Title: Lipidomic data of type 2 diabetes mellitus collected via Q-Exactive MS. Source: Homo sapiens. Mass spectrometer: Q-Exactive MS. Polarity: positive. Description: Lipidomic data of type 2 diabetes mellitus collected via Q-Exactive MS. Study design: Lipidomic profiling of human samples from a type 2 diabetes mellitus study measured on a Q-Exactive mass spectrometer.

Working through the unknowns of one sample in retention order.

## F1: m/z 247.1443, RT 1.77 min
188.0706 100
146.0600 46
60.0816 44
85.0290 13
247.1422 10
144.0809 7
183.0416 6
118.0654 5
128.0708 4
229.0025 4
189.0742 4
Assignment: Precursor loses C3H9N to 188.0706. [M]+ of C14H19N2O2, probably Hypaphorine, C[N+](C)(C)C(Cc1c[nH]c2ccccc12)C(=O)O. Likely class: Carboxylic acids and derivatives.
Possible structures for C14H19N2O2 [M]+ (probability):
  Hypaphorine, C[N+](C)(C)C(Cc1c[nH]c2ccccc12)C(=O)O (0.89)
  none of these (0.11)

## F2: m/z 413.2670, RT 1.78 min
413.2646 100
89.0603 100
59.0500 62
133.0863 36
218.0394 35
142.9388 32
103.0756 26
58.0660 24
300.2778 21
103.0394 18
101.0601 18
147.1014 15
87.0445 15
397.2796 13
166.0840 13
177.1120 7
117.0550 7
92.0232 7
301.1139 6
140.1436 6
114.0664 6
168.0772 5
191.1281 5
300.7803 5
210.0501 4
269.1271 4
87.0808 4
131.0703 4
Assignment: Small ions: 133.0863 C6H13O3+, 103.0756 C5H11O2+, 89.0603 C4H9O2+.

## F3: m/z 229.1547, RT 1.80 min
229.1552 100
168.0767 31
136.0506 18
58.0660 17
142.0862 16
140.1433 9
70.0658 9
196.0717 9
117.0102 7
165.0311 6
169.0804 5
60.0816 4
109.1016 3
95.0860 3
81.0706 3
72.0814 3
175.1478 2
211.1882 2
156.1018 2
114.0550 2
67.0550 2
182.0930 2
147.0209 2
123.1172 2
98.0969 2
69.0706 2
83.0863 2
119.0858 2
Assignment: Peaks explained: 142.0862 C7H12NO2+, 140.1433 C9H18N+, 58.0660 C3H8N+. Tentative composition C11H21N2O3+.

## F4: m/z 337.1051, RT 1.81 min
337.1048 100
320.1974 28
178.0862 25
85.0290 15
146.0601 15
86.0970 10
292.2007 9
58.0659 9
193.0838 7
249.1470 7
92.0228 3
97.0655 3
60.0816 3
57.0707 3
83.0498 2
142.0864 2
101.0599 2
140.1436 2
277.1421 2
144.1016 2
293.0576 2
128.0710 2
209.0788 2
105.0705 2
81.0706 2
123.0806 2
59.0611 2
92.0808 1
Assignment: Small ions: 97.0655 C6H9O+, 86.0970 C5H12N+, 85.0290 C4H5O2+.

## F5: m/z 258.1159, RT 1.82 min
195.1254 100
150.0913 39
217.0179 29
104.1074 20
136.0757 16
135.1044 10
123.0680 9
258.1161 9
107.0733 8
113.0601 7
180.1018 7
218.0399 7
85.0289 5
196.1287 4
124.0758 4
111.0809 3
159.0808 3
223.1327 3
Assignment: Ion C12H20NO3S+, likely [M+H]+ of C12H19NO3S; structure open.
Possible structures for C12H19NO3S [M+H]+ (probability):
  COCCCOc1ccnc(CS(C)=O)c1C (0.28)
  none of these (0.72)

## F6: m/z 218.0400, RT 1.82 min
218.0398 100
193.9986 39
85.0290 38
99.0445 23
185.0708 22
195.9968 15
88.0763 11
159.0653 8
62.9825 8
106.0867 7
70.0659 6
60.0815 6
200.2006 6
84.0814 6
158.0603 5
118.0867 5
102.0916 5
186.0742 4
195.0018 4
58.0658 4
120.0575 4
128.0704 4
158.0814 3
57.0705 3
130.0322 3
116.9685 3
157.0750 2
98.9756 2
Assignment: Small ions: 158.0603 C10H8NO+.

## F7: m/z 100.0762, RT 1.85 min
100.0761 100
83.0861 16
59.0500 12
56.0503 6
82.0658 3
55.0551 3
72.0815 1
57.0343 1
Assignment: Precursor loses H2O to 82.0658, CH3NO to 55.0551. Assigned ions: 82.0658 C5H8N+, 59.0500 C3H7O+, 56.0503 C3H6N+, 55.0551 C4H7+. The ion is C5H10NO+.

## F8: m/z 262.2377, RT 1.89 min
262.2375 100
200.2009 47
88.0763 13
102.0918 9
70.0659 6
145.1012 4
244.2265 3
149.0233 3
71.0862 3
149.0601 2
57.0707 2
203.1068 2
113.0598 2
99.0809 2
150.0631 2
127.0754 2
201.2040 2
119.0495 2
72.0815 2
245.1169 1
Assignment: Main product ions: 200.2009 C12H26NO+, 102.0918 C5H12NO+, 88.0763 C4H10NO+, 70.0659 C4H8N+. [M+H]+ of C14H31NO3; best candidate, uncertain: 2-[2-(2-hydroxyethoxy)ethyl-octylamino]ethanol, CCCCCCCCN(CCO)CCOCCO. Likely class: Organonitrogen compounds.
Possible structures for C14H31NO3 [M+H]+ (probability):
  2-[2-(2-hydroxyethoxy)ethyl-octylamino]ethanol, CCCCCCCCN(CCO)CCOCCO (0.68)
  none of these (0.32)

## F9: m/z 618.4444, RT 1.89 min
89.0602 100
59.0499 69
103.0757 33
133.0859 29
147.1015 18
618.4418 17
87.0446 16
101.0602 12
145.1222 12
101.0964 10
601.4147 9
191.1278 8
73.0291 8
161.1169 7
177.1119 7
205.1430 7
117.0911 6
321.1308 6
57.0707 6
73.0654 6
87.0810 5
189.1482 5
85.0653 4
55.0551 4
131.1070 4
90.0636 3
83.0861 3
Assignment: Ion C29H64NO12+, likely [M+NH4]+ of C29H60O12; structure open. Likely class: Organooxygen compounds.
Possible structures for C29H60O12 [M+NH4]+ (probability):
  CCCCCCOCCOCCOCCOCCOCCOCCOCCOCCOCCOCCOCCOC (0.44)
  none of these (0.56)

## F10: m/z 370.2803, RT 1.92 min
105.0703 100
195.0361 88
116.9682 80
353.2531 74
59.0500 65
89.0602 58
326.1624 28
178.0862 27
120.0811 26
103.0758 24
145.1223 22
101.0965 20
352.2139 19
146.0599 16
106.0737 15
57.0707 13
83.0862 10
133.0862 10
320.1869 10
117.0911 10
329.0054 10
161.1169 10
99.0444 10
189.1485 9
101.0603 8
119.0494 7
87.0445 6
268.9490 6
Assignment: Peaks explained: 105.0703 C8H9+, 89.0602 C4H9O2+, 59.0500 C3H7O+. Tentative composition C17H40NO7+. Likely class: Organooxygen compounds.

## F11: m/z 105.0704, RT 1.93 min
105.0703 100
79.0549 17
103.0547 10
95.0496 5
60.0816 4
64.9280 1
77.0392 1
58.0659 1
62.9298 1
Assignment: Main product ions: 79.0549 C6H7+, 77.0392 C6H5+. The ion is C8H9+.

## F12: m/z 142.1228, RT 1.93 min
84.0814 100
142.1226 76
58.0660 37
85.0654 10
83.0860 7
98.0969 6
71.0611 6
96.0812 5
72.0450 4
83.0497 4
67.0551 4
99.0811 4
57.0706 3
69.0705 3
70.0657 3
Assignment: Main product ions: 85.0654 C5H9O+, 84.0814 C5H10N+, 58.0660 C3H8N+. Ion C8H16NO+, likely [M+H]+ of C8H15NO; structure open.

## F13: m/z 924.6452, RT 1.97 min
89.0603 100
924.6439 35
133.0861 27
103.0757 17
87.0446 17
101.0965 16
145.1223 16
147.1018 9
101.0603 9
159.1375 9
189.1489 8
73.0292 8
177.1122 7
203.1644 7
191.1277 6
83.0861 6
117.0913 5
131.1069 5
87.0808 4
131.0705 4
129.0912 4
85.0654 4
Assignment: Tentative composition C44H94NO18+.

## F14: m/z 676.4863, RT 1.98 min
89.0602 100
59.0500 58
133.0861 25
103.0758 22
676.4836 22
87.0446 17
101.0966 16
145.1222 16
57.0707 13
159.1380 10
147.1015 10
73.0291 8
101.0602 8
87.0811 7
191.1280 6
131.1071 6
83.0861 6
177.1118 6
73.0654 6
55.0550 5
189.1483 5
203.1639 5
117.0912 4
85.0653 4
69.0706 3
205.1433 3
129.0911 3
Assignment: Ion C32H70NO13+, likely [M+NH4]+ of C32H66O13; structure open.
Possible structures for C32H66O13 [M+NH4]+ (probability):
  CCCCOCCOCCOCCOCCOCCOCCOCCOCCOCCOCCOCCOCCOCCCC (0.30)
  none of these (0.70)

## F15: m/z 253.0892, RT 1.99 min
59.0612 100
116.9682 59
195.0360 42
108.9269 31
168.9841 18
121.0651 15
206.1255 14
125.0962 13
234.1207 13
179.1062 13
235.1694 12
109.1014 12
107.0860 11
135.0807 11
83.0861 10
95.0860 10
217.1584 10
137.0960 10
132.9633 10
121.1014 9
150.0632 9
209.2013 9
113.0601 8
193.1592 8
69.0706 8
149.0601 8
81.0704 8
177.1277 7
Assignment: Small ions: 125.0962 C8H13O+, 121.0651 C8H9O+, 109.1014 C8H13+.

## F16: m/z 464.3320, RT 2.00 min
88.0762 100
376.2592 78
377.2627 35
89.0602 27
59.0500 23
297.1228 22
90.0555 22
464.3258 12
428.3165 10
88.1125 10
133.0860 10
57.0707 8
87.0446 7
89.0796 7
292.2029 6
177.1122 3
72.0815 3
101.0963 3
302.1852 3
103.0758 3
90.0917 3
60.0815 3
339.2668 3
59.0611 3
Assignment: Small ions: 90.0555 C3H8NO2+, 89.0602 C4H9O2+, 88.0762 C4H10NO+.

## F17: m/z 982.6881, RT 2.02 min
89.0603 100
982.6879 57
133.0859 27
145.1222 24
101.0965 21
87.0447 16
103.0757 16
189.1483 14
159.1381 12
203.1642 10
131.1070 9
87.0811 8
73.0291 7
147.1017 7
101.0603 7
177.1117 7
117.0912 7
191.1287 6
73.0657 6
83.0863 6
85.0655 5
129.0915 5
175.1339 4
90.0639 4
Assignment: Small ions: 101.0965 C6H13O+, 89.0603 C4H9O2+, 87.0447 C4H7O2+.

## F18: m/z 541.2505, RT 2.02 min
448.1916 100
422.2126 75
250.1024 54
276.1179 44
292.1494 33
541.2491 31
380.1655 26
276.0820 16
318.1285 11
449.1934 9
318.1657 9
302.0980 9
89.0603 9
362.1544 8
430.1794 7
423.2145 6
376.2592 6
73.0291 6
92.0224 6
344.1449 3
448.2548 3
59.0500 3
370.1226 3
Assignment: Assigned ions: 448.1916 C30H26NO3+, 422.2126 C29H28NO2+, 380.1655 C26H22NO2+, 318.1285 C24H16N+. [M+H]+ of C33H33FN2O4, probably atorvastatin lactone, CC(C)c1c(C(=O)Nc2ccccc2)c(-c2ccccc2)c(-c2ccc(F)cc2)n1CCC1CC(O)CC(=O)O1. Likely class: Pyrroles.
Possible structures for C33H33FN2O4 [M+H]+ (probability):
  atorvastatin lactone, CC(C)c1c(C(=O)Nc2ccccc2)c(-c2ccccc2)c(-c2ccc(F)cc2)n1CCC1CC(O)CC(=O)O1 (0.75)
  CC(C)c1c(C(=O)Nc2ccccc2)c(-c2ccccc2)c(-c2ccc(F)cc2)n1CCC(O)CC=CC(=O)O (0.09)
  none of these (0.16)

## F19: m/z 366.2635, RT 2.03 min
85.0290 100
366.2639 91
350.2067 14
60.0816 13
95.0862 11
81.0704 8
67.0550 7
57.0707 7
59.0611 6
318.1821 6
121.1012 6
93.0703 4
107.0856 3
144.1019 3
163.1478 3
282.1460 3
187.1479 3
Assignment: A weak lead: CAR 14:3, C21H35NO4, [M+H]+.
